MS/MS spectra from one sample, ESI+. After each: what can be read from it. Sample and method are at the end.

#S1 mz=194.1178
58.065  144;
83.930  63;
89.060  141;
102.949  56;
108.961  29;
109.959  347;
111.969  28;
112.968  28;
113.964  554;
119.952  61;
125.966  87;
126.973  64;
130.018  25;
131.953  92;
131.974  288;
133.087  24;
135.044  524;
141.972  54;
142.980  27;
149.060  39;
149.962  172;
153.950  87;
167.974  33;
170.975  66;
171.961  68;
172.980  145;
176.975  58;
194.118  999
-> Best ion formula, uncertain: C11H16NO2+. Eluted at 3.4 min.

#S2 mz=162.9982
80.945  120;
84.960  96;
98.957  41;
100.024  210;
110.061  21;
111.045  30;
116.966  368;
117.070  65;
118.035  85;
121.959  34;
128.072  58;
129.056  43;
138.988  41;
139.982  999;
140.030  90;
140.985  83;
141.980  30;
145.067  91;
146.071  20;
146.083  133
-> Reads as inorganic or metal-containing ion. This scan alone may not settle the call. Confidence 0.78. Eluted at 3.4 min.

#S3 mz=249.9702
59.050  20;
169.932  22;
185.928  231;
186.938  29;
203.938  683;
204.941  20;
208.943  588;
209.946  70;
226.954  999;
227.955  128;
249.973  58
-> Reads as inorganic or metal-containing ion. Confidence 0.80. Eluted at 3.4 min.

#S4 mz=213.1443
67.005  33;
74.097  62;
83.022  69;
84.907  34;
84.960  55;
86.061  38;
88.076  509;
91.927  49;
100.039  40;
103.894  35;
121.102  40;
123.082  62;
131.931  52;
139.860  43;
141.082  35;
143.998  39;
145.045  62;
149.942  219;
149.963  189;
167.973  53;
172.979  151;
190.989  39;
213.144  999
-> Formula: undetermined. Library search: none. Eluted at 3.5 min.

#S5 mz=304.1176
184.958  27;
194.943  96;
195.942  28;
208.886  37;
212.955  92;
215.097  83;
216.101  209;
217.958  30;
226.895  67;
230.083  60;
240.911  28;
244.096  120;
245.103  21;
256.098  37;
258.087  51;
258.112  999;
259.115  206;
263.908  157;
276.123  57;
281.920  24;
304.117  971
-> Mass differences fit CH2O2 to 258.112, C2H4O2 to 244.096. Ranked ion formulas (unconfirmed): C16H18NO5+ (35% of fragment height). If right, neutral C16H17NO5, [M+H]+. Assuming C16H18NO5+: assigned ions: 276.123 C15H18NO4+, 258.112 C15H16NO3+, 244.096 C14H14NO3+, 216.101 C13H14NO2+. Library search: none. Eluted at 3.5 min.

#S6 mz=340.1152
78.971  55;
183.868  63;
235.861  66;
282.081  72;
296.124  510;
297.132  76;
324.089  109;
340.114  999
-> Best ion formula, uncertain: C17H19NNaO5+. This ion alone may not settle the call. Eluted at 3.5 min.

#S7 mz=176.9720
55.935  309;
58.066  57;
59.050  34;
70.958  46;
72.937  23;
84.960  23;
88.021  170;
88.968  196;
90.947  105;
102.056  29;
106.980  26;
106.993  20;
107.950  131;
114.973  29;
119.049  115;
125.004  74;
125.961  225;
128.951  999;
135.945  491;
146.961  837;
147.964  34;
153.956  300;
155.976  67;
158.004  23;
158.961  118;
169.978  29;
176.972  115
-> Reads as inorganic or metal-containing ion. Confidence 0.80. Eluted at 3.5 min.

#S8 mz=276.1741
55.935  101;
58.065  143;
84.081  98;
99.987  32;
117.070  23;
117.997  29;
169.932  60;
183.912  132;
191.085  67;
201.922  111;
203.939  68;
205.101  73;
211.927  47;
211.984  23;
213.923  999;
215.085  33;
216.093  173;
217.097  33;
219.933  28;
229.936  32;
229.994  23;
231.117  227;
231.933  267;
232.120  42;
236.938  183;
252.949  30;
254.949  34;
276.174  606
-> Best ion formula, uncertain: C20H22N+. Much of the strong signal is not assigned to this ion. Eluted at 3.5 min.

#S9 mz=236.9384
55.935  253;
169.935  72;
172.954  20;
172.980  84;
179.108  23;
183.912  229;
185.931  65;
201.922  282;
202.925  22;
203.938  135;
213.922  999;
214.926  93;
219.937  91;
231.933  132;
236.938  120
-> Reads as inorganic or metal-containing ion. Confidence 0.80. Eluted at 3.5 min.

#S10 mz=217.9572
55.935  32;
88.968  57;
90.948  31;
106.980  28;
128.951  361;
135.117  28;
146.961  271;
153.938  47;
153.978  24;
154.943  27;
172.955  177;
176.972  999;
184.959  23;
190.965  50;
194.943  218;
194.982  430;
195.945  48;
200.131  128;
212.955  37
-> Reads as inorganic or metal-containing ion. Confidence 0.80. Eluted at 3.5 min.

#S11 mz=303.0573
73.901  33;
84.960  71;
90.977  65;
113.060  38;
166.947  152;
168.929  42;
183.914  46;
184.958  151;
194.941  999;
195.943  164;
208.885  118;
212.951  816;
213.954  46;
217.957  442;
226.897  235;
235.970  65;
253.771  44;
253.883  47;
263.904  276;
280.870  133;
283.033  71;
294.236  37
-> Reads as inorganic or metal-containing ion. Confidence 0.80. Eluted at 3.5 min.

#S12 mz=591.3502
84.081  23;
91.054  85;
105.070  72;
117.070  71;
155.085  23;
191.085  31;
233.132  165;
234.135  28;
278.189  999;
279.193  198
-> Formula: undetermined. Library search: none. Eluted at 3.6 min.

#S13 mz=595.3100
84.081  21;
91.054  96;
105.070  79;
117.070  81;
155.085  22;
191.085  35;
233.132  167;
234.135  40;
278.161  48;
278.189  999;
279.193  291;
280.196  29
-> Formula: undetermined. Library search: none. Eluted at 3.6 min.

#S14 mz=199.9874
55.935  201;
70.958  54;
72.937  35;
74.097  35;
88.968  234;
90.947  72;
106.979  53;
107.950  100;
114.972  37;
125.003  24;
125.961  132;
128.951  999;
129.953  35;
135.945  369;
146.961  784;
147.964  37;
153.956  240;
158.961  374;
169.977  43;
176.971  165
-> Reads as inorganic or metal-containing ion. Confidence 0.80. Eluted at 3.6 min.

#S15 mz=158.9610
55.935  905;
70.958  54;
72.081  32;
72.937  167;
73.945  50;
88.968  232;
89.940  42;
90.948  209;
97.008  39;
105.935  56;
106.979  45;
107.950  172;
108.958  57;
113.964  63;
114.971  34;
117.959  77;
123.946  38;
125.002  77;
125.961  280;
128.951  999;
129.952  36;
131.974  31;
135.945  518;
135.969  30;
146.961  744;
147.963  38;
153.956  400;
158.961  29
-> Reads as inorganic or metal-containing ion. Confidence 0.80. Eluted at 3.6 min.

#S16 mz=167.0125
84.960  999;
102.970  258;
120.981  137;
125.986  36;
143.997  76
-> Reads as inorganic or metal-containing ion. Confidence 0.80. Eluted at 3.6 min.

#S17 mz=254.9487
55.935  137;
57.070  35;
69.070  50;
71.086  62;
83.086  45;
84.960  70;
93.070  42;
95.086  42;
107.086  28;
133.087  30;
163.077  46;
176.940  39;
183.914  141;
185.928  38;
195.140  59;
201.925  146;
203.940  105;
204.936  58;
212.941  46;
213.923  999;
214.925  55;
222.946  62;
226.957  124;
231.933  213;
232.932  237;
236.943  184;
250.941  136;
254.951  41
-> Reads as inorganic or metal-containing ion. Confidence 0.80. Eluted at 3.6 min.

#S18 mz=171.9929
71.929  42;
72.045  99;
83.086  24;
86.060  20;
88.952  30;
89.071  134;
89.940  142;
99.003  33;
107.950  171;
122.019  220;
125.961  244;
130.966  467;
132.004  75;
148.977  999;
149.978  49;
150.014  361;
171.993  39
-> Reads as inorganic or metal-containing ion. Confidence 0.80. Eluted at 3.6 min.

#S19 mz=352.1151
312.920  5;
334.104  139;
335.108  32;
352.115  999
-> The ion is C18H19NNaO5+. This scan alone may not settle the call. Confidence 0.94. Eluted at 3.6 min.
Peak formulas, by exact mass: 352.115 C18H19NNaO5+ (precursor); 334.104 C18H17NNaO4+

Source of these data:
Mass spectrometer: Q Exactive
Preparation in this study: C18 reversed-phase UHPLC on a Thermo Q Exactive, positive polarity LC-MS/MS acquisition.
Run type: standard
Method: C18 RP-UHPLC, positive mode, Q Exactive
Title: ONR HumanStudy
Keywords: Sleep
